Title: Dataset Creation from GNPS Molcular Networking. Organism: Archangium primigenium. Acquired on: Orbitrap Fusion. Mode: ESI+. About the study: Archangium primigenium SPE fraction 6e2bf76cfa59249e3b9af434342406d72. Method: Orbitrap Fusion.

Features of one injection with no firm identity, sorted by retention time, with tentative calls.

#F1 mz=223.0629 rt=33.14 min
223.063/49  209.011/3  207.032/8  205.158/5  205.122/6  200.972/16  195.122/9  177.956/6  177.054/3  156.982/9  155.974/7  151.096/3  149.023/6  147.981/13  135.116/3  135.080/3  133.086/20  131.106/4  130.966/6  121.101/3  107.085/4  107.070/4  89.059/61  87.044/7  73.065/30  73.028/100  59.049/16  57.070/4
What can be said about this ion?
Fragments with one fitting formula: 89.059 C4H9O2+, 87.044 C4H7O2+, 73.065 C4H9O+, 73.028 C3H5O2+, 59.049 C3H7O+. Often a marker: 89.059 (polyethylene glycol unit); isomers are possible. No confident formula. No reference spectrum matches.

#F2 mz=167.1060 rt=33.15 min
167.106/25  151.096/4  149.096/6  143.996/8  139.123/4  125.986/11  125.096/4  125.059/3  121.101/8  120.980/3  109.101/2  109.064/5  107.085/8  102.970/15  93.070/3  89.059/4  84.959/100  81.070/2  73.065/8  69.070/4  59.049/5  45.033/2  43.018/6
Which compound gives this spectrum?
Ion C10H15O2+, likely [M+H]+ of C10H14O2; structure open. Some main peaks are unassigned, so the spectrum may be mixed.

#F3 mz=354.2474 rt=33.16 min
308.899/5  285.009/3  196.126/3  175.132/5(C9H19O3+ (loss of C7H17NO4))  145.086/2  143.107/5(C8H15O2+)  135.116/3  133.101/2  133.086/5  121.101/3  117.091/18(C6H13O2+)  106.050/23  103.075/4  101.059/9(C5H9O2+)  95.085/4  90.063/3  89.059/9(C4H9O2+)  88.047/4  87.044/100(C4H7O2+)  85.101/3  81.070/3  73.028/11(C3H5O2+)  71.085/4  69.070/2  60.044/3  59.049/51(C3H7O+)  57.070/3  57.033/4
Identity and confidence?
Best ion formula, uncertain: C16H36NO7+. Confidence 0.80.

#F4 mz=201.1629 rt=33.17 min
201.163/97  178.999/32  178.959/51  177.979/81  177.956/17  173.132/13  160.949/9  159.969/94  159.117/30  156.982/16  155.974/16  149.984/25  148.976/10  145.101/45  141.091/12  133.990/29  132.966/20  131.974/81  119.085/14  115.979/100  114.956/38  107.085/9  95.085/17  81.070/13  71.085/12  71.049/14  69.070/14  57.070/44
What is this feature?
Best ion formula, uncertain: C15H21+. Some main peaks are unassigned, so the spectrum may be mixed.

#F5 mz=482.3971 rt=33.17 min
203.179/9(C15H23+)  177.112/15  147.116/10(C11H15+)  135.116/14(C10H15+)  133.101/10  133.085/47  123.117/8(C9H15+)  121.101/14(C9H13+)  119.085/15(C9H11+)  117.091/9(C6H13O2+)  109.101/23(C8H13+)  107.085/12(C8H11+)  105.069/9(C8H9+)  103.075/12(C5H11O2+)  102.067/14  101.059/17(C5H9O2+)  95.085/21(C7H11+)  94.070/12  93.070/9(C7H9+)  89.059/100  87.062/19  87.044/29(C4H7O2+)  85.065/12(C5H9O+)  81.070/34(C6H9+)  80.054/11  73.028/43(C3H5O2+)  69.070/22(C5H9+)  59.049/50(C3H7O+)
What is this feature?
Best ion formula, uncertain: C32H52NO2+. Another ion of the same compound would help confirm this. Confidence 0.56.

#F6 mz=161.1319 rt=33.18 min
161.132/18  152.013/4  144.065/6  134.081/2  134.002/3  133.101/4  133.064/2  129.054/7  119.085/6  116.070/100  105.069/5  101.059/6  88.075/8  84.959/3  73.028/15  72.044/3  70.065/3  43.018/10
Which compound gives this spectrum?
Ion formula C12H17+; adduct and structure open. Another ion of the same compound would help confirm this. Some main peaks are unassigned, so the spectrum may be mixed.

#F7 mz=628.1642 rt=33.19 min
191.127/4(C9H19O4+)  177.112/18(C8H17O4+)  173.117/5(C9H17O3+)  153.101/4  147.101/8(C7H15O3+)  146.093/5  134.089/3  133.086/58  131.088/8  131.070/4  129.091/9(C7H13O2+)  127.075/3  124.080/9  117.091/4  116.083/3  109.075/7  103.075/9(C5H11O2+)  102.067/14  101.059/10(C5H9O2+)  90.063/4  89.059/100(C4H9O2+)  87.080/3  87.062/11  87.044/30(C4H7O2+)  85.065/8(C5H9O+)  80.054/9  73.065/6(C4H9O+)  73.028/28(C3H5O2+)
What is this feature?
Best ion formula, uncertain: C30H30NO14+. Confidence 0.57.

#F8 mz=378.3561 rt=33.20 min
360.251/4  232.928/4  228.203/28  227.200/100  195.122/9  179.091/4  177.112/8  169.045/5  151.096/37(C6H15O4+)  133.085/32  109.101/6(C8H13+)  107.070/7(C4H11O3+)  101.059/70(C5H9O2+)  99.117/4  89.059/87  88.075/6  87.044/17(C4H7O2+)  85.101/35(C6H13+)  83.085/6(C6H11+)  81.070/7(C6H9+)  74.096/47  73.028/26(C3H5O2+)  72.089/5  71.085/43(C5H11+)  69.070/9(C5H9+)  60.081/5  59.049/16(C3H7O+)  57.070/46(C4H9+)
What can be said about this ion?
Best ion formula, uncertain: C21H48NO4+. Confidence 0.78.

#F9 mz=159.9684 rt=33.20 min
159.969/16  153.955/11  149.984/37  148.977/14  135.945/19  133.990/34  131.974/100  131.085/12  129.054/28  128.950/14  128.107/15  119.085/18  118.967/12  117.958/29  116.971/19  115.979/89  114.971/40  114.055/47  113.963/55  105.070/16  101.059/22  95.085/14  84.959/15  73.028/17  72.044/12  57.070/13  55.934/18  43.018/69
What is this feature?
Probably not a sample metabolite as such: iron adduct ion, FeC3H6NO3+. Confidence 0.97.

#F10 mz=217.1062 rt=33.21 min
217.106/90(C10H17O5+ (precursor))  199.148/53  199.096/9(C10H15O4+ (loss of H2O))  175.111/10  173.080/100(C8H13O4+ (loss of C2H4O))  171.157/9  170.154/51  161.096/15  159.116/21  157.101/20  155.070/74(C8H11O3+ (loss of C2H6O2))  147.117/8  145.966/9  145.101/15  143.085/15  129.054/14(C6H9O3+ (loss of C4H8O2))  119.085/15(C9H11+ (loss of CH6O5))  111.044/46(C6H7O2+ (loss of C4H10O3))  107.085/9(C8H11+ (loss of C2H6O5))  105.070/16(C8H9+ (loss of C2H8O5))  101.059/14(C5H9O2+ (loss of C5H8O3))  90.055/22  89.059/15(C4H9O2+ (loss of C6H8O3))  73.065/12(C4H9O+ (loss of C6H8O4))  72.044/16  71.049/13(C4H7O+ (loss of C6H10O4))  69.070/9(C5H9+ (loss of C5H8O5))  57.070/16(C4H9+ (loss of C6H8O5))
What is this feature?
Tentatively Lactone G (AA-DEG), O=C1CCCCC(=O)OCCOCCO1 or a related isomer (C10H16O5, [M+H]+). Confidence 0.53.
Possible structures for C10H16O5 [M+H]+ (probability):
- Lactone G (AA-DEG), O=C1CCCCC(=O)OCCOCCO1: 25%
- other: 75%

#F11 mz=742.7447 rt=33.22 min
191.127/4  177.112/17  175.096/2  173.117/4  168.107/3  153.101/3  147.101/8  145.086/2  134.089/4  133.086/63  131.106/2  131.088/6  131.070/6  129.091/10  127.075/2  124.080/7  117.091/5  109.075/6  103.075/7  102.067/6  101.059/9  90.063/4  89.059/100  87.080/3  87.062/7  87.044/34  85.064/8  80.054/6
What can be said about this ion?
Fragments with one fitting formula: 147.101 C7H15O3+, 131.070 C6H11O3+, 129.091 C7H13O2+, 103.075 C5H11O2+, 101.059 C5H9O2+, 89.059 C4H9O2+, 87.044 C4H7O2+, 85.064 C5H9O+. Often a marker: 89.059 (polyethylene glycol unit); isomers are possible. No confident formula. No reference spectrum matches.

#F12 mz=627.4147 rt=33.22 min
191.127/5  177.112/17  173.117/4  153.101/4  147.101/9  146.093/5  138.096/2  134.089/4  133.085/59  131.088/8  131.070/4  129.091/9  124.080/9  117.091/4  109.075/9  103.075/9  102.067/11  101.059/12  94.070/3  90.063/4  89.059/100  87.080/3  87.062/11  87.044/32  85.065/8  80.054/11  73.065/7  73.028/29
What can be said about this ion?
Fragments with one fitting formula: 147.101 C7H15O3+, 129.091 C7H13O2+, 103.075 C5H11O2+, 101.059 C5H9O2+, 89.059 C4H9O2+, 87.044 C4H7O2+, 85.065 C5H9O+, 73.065 C4H9O+, 73.028 C3H5O2+. Often a marker: 89.059 (polyethylene glycol unit); isomers are possible. No confident formula. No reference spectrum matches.

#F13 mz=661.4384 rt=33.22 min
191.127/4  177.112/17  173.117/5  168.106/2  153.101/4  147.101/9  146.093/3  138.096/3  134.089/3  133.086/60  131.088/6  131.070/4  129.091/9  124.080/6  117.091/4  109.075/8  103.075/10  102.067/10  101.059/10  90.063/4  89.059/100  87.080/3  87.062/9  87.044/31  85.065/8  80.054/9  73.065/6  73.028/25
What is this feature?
Fragments with one fitting formula: 173.117 C9H17O3+, 147.101 C7H15O3+, 129.091 C7H13O2+, 103.075 C5H11O2+, 101.059 C5H9O2+, 89.059 C4H9O2+, 87.044 C4H7O2+, 85.065 C5H9O+, 73.065 C4H9O+, 73.028 C3H5O2+. Often a marker: 89.059 (polyethylene glycol unit); isomers are possible. No confident formula. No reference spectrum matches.

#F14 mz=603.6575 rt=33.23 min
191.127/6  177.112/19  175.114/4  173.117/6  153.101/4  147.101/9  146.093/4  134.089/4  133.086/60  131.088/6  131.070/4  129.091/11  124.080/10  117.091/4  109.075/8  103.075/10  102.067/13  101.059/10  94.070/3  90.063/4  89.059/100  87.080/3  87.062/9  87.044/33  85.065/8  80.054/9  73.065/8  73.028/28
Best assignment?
Fragments with one fitting formula: 173.117 C9H17O3+, 147.101 C7H15O3+, 129.091 C7H13O2+, 103.075 C5H11O2+, 101.059 C5H9O2+, 89.059 C4H9O2+, 87.044 C4H7O2+, 85.065 C5H9O+, 73.065 C4H9O+, 73.028 C3H5O2+. Often a marker: 89.059 (polyethylene glycol unit); isomers are possible. No confident formula. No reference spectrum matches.

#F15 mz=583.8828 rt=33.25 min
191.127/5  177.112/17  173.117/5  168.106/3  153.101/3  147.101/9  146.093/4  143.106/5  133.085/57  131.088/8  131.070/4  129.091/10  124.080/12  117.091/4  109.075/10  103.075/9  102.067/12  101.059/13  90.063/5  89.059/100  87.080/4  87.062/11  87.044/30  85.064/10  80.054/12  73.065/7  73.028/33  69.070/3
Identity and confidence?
Fragments with one fitting formula: 147.101 C7H15O3+, 143.106 C8H15O2+, 129.091 C7H13O2+, 103.075 C5H11O2+, 101.059 C5H9O2+, 89.059 C4H9O2+, 87.044 C4H7O2+, 85.064 C5H9O+, 73.065 C4H9O+, 73.028 C3H5O2+. Often a marker: 89.059 (polyethylene glycol unit); isomers are possible. No confident formula. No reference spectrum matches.

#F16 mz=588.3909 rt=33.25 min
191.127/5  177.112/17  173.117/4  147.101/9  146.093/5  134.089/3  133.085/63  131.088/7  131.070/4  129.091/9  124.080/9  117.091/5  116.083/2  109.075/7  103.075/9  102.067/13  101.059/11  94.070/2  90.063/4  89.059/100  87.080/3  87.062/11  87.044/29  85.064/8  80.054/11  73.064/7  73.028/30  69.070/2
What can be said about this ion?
Fragments with one fitting formula: 147.101 C7H15O3+, 129.091 C7H13O2+, 117.091 C6H13O2+, 103.075 C5H11O2+, 101.059 C5H9O2+, 89.059 C4H9O2+, 87.044 C4H7O2+, 85.064 C5H9O+, 73.064 C4H9O+, 73.028 C3H5O2+. Often a marker: 89.059 (polyethylene glycol unit); isomers are possible. No confident formula. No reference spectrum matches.

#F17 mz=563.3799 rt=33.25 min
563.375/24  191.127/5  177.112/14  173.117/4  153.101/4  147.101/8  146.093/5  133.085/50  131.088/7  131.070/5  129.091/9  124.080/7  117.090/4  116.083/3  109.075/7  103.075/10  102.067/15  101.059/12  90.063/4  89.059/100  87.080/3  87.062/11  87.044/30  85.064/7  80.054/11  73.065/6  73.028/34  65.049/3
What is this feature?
Fragments with one fitting formula: 147.101 C7H15O3+, 129.091 C7H13O2+, 103.075 C5H11O2+, 101.059 C5H9O2+, 89.059 C4H9O2+, 87.044 C4H7O2+, 85.064 C5H9O+, 73.065 C4H9O+, 73.028 C3H5O2+. Often a marker: 89.059 (polyethylene glycol unit); isomers are possible. Ranked ion formulas (unconfirmed): C28H56N2O7P+ (score 0.31, explains 80%). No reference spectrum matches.

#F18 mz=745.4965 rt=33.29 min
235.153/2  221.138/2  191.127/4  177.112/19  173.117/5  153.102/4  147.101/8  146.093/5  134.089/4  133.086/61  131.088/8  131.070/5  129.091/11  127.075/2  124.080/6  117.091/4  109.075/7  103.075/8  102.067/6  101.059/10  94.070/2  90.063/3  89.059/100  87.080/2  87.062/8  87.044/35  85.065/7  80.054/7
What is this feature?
Fragments with one fitting formula: 147.101 C7H15O3+, 131.070 C6H11O3+, 129.091 C7H13O2+, 103.075 C5H11O2+, 101.059 C5H9O2+, 89.059 C4H9O2+, 87.044 C4H7O2+, 85.065 C5H9O+. Often a marker: 89.059 (polyethylene glycol unit); isomers are possible. Ranked ion formulas (unconfirmed): C42H69N2O9+ (score 0.34, explains 78%). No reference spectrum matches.

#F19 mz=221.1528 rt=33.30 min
221.153/52(C14H21O2+ (precursor))  203.179/19  203.143/16(C14H19O+ (loss of H2O))  193.158/30(C13H21O+ (loss of CO))  175.148/24(C13H19+ (loss of CH2O2))  165.091/20(C10H13O2+ (loss of C4H8))  163.111/15(C11H15O+ (loss of C3H6O))  162.992/16  161.132/13(C12H17+ (loss of C2H4O2))  153.090/15(C9H13O2+ (loss of C5H8))  147.116/13(C11H15+ (loss of C3H6O2))  145.966/12  144.982/100  137.096/18(C9H13O+ (loss of C5H8O))  135.117/12(C10H15+ (loss of C4H6O2))  133.101/12  132.982/15  130.966/15  121.064/15(C8H9O+ (loss of C6H12O))  119.085/14(C9H11+ (loss of C5H10O2))  111.080/26(C7H11O+ (loss of C7H10O))  109.101/17(C8H13+ (loss of C6H8O2))  107.085/13(C8H11+ (loss of C6H10O2))  95.085/13(C7H11+ (loss of C7H10O2))  87.044/34(C4H7O2+ (loss of C10H14))  69.070/13(C5H9+ (loss of C9H12O2))  59.049/29(C3H7O+ (loss of C11H14O))  57.070/42(C4H9+ (loss of C10H12O2))
Annotation?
Ion C14H21O2+, likely [M+H]+ of C14H20O2; structure open. Confidence 0.90.
